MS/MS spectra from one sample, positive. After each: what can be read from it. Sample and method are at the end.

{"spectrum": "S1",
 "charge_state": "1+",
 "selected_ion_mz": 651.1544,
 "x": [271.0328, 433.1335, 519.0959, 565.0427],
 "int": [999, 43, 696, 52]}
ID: Ranked ion formulas (unconfirmed): C23H32N4O16P+, score 0.13. RT = 48.1 min CE 35.

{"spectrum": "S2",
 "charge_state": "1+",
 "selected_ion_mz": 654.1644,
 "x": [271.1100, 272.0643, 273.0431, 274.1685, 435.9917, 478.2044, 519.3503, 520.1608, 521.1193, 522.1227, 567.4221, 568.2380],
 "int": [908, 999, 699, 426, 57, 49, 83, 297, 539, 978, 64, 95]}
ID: Mass differences fit C5H8O4 to 522.1227. Ranked ion formulas (unconfirmed): C20H36N3O19S+, score 0.59. The first would be C20H35N3O19S as [M+H]+. If C20H36N3O19S+: assigned ions: 522.1227 C15H28N3O15S+, 521.1193 C17H29O16S+, 520.1608 C16H30N3O16+, 273.0431 C11H13O6S+. RT = 48.1 min CE 35.

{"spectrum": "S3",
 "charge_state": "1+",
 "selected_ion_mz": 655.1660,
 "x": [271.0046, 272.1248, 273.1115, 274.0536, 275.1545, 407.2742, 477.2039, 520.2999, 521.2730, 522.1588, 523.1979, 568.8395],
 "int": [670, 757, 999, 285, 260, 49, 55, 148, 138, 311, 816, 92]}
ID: Ranked ion formulas (unconfirmed): C30H33ClN2NaO11+, score 0.10. The spectrum may be mixed. RT = 48.2 min CE 35.

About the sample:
Listed for the study as a whole: Petroselinum crispum, blank sample
Instrument: LTQ-FT (Thermo Fisher Scientific)
This injection: tissue: shoot; organism: Petroselinum crispum; treatment: greenhouse grown
Title: LC-MS analysis of parsley
